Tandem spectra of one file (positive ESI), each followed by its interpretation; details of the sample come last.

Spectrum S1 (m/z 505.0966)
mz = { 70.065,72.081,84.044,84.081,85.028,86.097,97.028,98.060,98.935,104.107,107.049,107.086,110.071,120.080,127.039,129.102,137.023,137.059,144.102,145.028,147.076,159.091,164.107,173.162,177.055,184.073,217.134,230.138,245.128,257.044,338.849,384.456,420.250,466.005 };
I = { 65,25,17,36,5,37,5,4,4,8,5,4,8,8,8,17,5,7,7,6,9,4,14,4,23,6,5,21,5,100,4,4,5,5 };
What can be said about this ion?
Small ions: 147.076 C5H11N2O3+, 144.102 C7H14NO2+, 129.102 C6H13N2O+, 127.039 C6H7O3+, 120.080 C8H10N+, 110.071 C5H8N3+, 107.049 C7H7O+, 104.107 C5H14NO+, 86.097 C5H12N+, 84.081 C5H10N+, 84.044 C4H6NO+, 72.081 C4H10N+, 70.065 C4H8N+. Possible markers: 84.081 (lysine or pipecolate immonium), 84.044 (glutamate or glutamine fragment), 70.065 (proline immonium). Formula: undetermined. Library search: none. RT 163 s.

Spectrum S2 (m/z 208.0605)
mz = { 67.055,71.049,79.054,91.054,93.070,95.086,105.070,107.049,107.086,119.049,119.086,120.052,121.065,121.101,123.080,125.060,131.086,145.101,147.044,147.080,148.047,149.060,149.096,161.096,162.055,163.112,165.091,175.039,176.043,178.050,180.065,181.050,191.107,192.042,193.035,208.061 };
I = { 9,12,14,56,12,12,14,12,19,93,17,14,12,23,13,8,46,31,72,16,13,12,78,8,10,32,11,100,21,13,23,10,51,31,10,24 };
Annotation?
Tentative composition C10H10NO4+. RT 143 s.

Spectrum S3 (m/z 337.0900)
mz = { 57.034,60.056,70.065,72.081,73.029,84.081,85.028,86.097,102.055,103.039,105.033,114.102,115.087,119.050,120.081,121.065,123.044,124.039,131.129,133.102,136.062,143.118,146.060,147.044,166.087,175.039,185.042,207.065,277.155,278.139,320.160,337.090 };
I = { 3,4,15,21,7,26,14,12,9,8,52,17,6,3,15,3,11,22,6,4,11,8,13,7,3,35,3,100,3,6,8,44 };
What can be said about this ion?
Small ions: 136.062 C5H6N5+, 131.129 C5H15N4+, 124.039 C6H6NO2+, 123.044 C7H7O2+, 120.081 C8H10N+, 115.087 C5H11N2O+, 114.102 C5H12N3+, 103.039 C4H7O3+, 102.055 C4H8NO2+, 86.097 C5H12N+, 85.028 C4H5O2+, 84.081 C5H10N+, 73.029 C3H5O2+, 72.081 C4H10N+, 70.065 C4H8N+. Possible markers: 84.081 (lysine or pipecolate immonium), 70.065 (proline immonium). Tentative formulas, best first: C10H18N4O7P+ 0.15. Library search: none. RT 151 s.

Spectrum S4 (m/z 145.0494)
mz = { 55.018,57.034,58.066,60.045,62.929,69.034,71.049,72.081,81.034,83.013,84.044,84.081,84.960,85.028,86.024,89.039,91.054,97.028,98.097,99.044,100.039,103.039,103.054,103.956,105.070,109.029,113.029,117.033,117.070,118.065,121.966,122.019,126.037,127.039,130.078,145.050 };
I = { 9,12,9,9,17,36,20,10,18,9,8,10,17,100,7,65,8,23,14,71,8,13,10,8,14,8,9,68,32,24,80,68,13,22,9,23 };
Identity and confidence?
Mass differences fit H2O to 127.039, CH2O2 to 99.044, C2H4O2 to 85.028, C2H2O3 to 71.049. Small ions: 127.039 C6H7O3+, 103.039 C4H7O3+, 100.039 C4H6NO2+, 99.044 C5H7O2+, 97.028 C5H5O2+, 91.054 C7H7+, 86.024 C3H4NO2+, 85.028 C4H5O2+, 84.044 C4H6NO+, 83.013 C4H3O2+, 81.034 C5H5O+, 71.049 C4H7O+, 69.034 C4H5O+, 57.034 C3H5O+, 55.018 C3H3O+. Formula: undetermined. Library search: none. RT 139 s.

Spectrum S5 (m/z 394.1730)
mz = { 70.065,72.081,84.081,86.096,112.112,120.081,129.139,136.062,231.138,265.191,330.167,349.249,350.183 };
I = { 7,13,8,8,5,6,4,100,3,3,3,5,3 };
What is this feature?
Small ions: 136.062 C5H6N5+, 120.081 C8H10N+, 112.112 C7H14N+, 86.096 C5H12N+, 84.081 C5H10N+, 72.081 C4H10N+, 70.065 C4H8N+. Possible markers: 136.062 (protonated adenine). Formula: undetermined. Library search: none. RT 164 s.

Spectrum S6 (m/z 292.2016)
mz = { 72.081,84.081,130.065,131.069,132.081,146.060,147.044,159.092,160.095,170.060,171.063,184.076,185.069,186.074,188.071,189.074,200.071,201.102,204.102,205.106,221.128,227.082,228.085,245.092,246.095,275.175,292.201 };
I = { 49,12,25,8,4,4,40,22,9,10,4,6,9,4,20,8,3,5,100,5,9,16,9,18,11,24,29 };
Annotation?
Ion C16H26N3O2+, likely [M+H]+ of C16H25N3O2; structure open. RT 171 s.
Peaks:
72.081 C4H10N+
84.081 C5H10N+
130.065 C9H8N+
146.060 C9H8NO+
147.044 C9H7O2+
159.092 C10H11N2+
204.102 C12H14NO2+ loss of C4H12N2
221.128 C12H17N2O2+ loss of C4H9N
275.175 C16H23N2O2+ loss of NH3
292.201 C16H26N3O2+ precursor
Structure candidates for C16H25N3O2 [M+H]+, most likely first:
NCCCCNCCCNC(=O)C=Cc1ccc(O)cc1 (in silico), p=10%
p-Coumaroyl spermidine, NCCCNCCCCNC(=O)C=Cc1ccc(O)cc1, p=8%
NCCCCNCCCNC(=O)C=Cc1cccc(O)c1 (in silico), p=4%
other, p=78%

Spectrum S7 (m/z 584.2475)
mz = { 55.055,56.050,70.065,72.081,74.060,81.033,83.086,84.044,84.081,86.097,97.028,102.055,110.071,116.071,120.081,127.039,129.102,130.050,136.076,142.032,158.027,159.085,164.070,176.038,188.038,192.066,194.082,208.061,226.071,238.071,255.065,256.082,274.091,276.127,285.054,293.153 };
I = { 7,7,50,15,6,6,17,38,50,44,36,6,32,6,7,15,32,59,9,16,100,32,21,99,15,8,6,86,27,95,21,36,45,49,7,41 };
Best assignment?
Tentative formulas, best first: C23H42N3O12S+ 0.53. If C23H42N3O12S+: fragment formulas: 276.127 C12H22NO4S+, 274.091 C11H16NO7+, 256.082 C11H14NO6+, 238.071 C11H12NO5+, 226.071 C10H12NO5+, 208.061 C10H10NO4+, 194.082 C10H12NO3+, 192.066 C10H10NO3+, 188.038 C7H10NO3S+, 176.038 C6H10NO3S+, 164.070 C9H10NO2+, 159.085 C8H15OS+, 158.027 C6H8NO2S+, 142.032 C6H8NOS+, 136.076 C8H10NO+, 130.050 C5H8NO3+, 129.102 C6H13N2O+, 127.039 C6H7O3+, 120.081 C8H10N+, 116.071 C5H10NO2+, 110.071 C5H8N3+, 102.055 C4H8NO2+, 97.028 C5H5O2+, 86.097 C5H12N+, 84.081 C5H10N+, 84.044 C4H6NO+, 83.086 C6H11+, 81.033 C5H5O+, 74.060 C3H8NO+, 72.081 C4H10N+, 70.065 C4H8N+, 56.050 C3H6N+, 55.055 C4H7+. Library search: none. RT 146 s.

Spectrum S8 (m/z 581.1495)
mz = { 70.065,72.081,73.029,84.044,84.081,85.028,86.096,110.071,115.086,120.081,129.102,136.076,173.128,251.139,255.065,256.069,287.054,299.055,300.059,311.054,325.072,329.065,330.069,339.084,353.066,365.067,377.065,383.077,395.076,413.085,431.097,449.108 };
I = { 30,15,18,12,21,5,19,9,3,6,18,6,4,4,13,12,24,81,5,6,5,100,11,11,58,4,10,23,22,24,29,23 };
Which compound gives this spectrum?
Mass differences fit C5H8O4 to 449.108. Small ions: 136.076 C8H10NO+, 129.102 C6H13N2O+, 120.081 C8H10N+, 86.096 C5H12N+, 85.028 C4H5O2+, 84.081 C5H10N+, 84.044 C4H6NO+, 73.029 C3H5O2+, 72.081 C4H10N+, 70.065 C4H8N+. Possible markers: 86.096 (leucine or isoleucine immonium), 84.081 (lysine or pipecolate immonium), 70.065 (proline immonium). Formula: undetermined. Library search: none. RT 161 s.

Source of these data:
Source given for the study: C57BL/6N
MS platform: Q Exactive
Latitude and longitude as deposited: 42.06 N, 87.67 W
Time: post stress
Extract: methanol-water (1:1)
Material: control food
Method: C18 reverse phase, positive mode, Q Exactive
Title: ONR Primary - Stool
